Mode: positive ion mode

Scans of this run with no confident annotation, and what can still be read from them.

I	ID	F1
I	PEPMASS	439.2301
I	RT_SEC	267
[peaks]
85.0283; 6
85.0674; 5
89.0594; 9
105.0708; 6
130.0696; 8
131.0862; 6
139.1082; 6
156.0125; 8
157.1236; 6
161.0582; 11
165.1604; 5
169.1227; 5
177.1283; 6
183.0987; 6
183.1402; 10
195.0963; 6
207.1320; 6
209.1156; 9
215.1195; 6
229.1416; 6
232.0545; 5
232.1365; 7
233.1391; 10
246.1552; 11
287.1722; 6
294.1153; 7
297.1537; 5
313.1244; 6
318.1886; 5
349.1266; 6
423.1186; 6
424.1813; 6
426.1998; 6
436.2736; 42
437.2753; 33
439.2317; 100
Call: Low-mass fragments fit 169.1227 C10H17O2+, 89.0594 C4H9O2+, 85.0283 C4H5O2+. Possible markers: 89.0594 (polyethylene glycol unit).

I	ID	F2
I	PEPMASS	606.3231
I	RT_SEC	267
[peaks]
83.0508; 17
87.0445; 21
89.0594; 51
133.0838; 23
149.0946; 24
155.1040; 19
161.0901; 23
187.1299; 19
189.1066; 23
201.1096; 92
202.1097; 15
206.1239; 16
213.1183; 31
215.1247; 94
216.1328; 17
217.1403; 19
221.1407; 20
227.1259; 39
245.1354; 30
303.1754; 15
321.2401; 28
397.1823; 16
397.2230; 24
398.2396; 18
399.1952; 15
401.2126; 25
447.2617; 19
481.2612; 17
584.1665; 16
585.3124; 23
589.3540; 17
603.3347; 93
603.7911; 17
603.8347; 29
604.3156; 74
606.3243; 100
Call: Low-mass fragments fit 89.0594 C4H9O2+, 87.0445 C4H7O2+. Possible markers: 89.0594 (polyethylene glycol unit).

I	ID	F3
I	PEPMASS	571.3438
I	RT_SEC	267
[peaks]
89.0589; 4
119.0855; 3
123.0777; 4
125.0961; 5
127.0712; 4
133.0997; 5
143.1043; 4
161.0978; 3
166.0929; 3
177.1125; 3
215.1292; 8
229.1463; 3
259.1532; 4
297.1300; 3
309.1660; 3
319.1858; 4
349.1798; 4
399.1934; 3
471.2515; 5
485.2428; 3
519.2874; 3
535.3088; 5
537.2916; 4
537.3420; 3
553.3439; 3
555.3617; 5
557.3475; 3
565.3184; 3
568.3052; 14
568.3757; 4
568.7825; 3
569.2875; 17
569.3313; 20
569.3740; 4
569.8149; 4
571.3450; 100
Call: Low-mass fragments fit 125.0961 C8H13O+, 119.0855 C9H11+, 89.0589 C4H9O2+. Possible markers: 89.0589 (polyethylene glycol unit).

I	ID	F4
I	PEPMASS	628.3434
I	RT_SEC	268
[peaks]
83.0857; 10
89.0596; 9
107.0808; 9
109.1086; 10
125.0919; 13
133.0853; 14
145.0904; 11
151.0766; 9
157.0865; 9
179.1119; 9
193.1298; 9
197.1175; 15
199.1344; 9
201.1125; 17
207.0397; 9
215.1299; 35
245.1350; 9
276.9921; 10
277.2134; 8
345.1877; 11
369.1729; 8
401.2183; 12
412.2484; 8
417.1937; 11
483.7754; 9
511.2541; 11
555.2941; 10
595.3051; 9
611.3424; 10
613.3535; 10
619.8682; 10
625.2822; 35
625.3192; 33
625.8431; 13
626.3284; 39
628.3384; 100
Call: Low-mass fragments fit 107.0808 C3H11N2O2+, 89.0596 C4H9O2+, 83.0857 C6H11+. Possible markers: 89.0596 (polyethylene glycol unit).

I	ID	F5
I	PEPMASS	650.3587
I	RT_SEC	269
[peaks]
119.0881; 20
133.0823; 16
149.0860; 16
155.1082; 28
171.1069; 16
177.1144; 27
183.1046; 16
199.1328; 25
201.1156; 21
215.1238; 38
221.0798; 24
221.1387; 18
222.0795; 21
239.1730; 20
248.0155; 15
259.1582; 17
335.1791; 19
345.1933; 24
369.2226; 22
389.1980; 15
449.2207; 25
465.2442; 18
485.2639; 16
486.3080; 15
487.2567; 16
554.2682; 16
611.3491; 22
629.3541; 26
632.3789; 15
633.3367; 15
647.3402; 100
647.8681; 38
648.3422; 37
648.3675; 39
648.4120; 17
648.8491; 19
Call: Tentative composition C38H49N3NaO5+. This scan alone may not settle the call.

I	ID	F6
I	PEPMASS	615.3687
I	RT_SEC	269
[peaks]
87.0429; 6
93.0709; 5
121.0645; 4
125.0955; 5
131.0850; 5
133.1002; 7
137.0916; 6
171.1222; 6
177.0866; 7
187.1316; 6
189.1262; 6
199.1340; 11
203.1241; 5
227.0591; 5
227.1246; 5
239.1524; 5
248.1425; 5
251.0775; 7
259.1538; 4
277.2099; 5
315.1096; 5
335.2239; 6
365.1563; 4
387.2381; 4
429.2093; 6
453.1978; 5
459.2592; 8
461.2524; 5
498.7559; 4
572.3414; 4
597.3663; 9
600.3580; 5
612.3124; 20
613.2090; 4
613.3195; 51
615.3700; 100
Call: Low-mass fragments fit 133.1002 C10H13+, 131.0850 C10H11+, 121.0645 C8H9O+.

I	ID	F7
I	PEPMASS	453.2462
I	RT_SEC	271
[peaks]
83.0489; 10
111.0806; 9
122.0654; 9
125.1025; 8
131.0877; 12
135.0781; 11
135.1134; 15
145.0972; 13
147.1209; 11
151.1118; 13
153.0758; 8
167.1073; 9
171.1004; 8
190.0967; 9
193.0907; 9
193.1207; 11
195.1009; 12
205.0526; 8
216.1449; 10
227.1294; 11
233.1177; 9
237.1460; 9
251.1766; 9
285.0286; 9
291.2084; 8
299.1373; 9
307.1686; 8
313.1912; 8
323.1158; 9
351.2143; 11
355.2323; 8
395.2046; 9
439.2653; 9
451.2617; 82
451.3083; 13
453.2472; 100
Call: Low-mass fragments fit 151.1118 C10H15O+, 145.0972 C6H13N2O2+, 111.0806 C7H11O+, 83.0489 C5H7O+.

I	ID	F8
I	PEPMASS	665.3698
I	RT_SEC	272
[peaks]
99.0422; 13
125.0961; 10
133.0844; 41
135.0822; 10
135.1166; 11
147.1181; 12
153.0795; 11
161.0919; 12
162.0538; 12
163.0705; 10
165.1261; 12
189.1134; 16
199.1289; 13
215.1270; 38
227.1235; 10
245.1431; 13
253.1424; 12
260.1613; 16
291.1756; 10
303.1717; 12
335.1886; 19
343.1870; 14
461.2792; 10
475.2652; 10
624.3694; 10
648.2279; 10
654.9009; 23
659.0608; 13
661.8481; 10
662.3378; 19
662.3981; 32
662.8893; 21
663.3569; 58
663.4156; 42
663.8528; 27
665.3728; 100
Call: Low-mass fragments fit 161.0919 C6H13N2O3+, 135.1166 C10H15+, 125.0961 C8H13O+.

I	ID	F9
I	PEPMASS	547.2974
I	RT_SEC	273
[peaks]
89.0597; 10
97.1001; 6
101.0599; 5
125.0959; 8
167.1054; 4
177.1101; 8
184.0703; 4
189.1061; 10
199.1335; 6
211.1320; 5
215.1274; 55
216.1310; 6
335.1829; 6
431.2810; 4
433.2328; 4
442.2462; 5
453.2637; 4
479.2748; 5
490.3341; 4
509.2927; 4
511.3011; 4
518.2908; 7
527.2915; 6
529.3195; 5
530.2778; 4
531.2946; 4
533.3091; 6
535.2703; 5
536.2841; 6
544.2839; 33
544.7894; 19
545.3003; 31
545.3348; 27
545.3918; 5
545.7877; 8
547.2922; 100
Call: Mass differences fit HF to 527.2915. Low-mass fragments fit 125.0959 C8H13O+, 101.0599 C5H9O2+, 89.0597 C4H9O2+. Possible markers: 89.0597 (polyethylene glycol unit).

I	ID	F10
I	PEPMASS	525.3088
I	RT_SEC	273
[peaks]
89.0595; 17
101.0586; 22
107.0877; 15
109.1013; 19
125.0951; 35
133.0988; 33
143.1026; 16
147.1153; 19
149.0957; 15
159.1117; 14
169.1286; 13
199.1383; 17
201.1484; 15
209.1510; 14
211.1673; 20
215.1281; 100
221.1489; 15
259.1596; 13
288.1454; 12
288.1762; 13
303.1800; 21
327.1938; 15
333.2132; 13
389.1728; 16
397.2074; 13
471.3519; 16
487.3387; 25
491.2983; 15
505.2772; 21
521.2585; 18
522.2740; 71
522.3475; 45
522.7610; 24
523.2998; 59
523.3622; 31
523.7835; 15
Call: Low-mass fragments fit 149.0957 C10H13O+, 109.1013 C8H13+, 89.0595 C4H9O2+. Possible markers: 89.0595 (polyethylene glycol unit).

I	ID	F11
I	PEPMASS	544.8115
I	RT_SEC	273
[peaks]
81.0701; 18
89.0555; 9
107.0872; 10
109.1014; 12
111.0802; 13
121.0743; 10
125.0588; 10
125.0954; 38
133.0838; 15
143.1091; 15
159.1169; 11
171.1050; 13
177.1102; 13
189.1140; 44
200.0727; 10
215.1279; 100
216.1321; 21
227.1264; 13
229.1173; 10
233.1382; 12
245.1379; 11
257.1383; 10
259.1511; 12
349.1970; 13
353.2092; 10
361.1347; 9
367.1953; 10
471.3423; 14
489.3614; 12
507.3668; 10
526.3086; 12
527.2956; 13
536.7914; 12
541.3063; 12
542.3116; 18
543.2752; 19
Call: Low-mass fragments fit 159.1169 C12H15+, 111.0802 C7H11O+, 109.1014 C8H13+, 81.0701 C6H9+.

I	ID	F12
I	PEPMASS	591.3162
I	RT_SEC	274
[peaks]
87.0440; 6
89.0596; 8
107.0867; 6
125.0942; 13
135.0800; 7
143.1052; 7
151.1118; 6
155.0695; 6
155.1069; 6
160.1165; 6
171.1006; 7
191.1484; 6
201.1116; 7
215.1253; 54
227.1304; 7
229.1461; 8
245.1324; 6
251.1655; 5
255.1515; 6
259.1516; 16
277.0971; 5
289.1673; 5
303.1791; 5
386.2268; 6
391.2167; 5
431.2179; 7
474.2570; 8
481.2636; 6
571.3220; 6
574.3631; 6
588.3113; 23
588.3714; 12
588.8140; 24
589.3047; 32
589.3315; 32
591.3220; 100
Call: Low-mass fragments fit 155.1069 C9H15O2+, 151.1118 C10H15O+, 89.0596 C4H9O2+, 87.0440 C4H7O2+.

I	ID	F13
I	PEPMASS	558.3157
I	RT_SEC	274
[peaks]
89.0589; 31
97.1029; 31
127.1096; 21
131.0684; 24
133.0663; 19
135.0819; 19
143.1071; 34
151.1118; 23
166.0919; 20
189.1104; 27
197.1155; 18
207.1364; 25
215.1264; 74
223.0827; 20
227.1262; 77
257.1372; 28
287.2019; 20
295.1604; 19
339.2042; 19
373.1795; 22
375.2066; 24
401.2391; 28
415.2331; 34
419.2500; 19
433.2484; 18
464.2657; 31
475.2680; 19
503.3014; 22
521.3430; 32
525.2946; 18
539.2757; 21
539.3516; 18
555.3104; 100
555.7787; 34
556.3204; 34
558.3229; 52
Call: Tentative composition C26H50NNaO8P+. This ion alone may not settle the call.

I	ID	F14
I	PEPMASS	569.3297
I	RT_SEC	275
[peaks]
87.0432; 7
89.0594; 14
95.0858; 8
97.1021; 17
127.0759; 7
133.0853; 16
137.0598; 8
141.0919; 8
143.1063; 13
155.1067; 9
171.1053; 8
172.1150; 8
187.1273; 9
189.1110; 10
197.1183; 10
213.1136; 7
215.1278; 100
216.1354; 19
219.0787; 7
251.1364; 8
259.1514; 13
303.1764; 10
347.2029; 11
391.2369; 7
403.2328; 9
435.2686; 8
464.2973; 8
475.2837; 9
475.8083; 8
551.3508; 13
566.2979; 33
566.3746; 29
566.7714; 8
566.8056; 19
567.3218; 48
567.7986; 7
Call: Tentative composition C30H49O10+. This scan alone may not settle the call.

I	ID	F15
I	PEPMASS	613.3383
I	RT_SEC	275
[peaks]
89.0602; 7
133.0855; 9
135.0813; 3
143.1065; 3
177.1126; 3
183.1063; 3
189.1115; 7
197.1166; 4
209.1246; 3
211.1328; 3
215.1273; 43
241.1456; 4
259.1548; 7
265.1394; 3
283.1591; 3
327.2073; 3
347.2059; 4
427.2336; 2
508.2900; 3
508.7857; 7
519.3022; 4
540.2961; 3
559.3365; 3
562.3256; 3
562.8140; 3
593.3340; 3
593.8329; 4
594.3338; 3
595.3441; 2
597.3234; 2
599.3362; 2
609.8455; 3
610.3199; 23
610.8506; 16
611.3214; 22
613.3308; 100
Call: Low-mass fragments fit 143.1065 C8H15O2+, 133.0855 C6H13O3+, 89.0602 C4H9O2+. Possible markers: 133.0855 (polyethylene glycol unit), 89.0602 (polyethylene glycol unit).
